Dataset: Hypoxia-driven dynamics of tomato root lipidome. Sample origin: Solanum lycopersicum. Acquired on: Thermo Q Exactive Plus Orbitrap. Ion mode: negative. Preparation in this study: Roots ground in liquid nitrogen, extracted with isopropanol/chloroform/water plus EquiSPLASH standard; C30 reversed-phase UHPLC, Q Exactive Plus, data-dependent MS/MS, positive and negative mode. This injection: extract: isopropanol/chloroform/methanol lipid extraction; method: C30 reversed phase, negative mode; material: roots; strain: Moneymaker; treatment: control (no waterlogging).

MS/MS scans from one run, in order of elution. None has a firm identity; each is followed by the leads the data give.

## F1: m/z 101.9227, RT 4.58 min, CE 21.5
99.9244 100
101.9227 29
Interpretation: Reads as inorganic or metal-containing ion. A better scan would help confirm this. The spectrum may be mixed.

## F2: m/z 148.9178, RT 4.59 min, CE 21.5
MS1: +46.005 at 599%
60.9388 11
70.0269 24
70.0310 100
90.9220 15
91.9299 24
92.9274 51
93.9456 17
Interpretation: Reads as inorganic or metal-containing ion.

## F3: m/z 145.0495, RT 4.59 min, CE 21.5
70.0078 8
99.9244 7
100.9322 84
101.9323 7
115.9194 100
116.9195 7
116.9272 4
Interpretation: Reads as inorganic or metal-containing ion. The spectrum may be mixed.
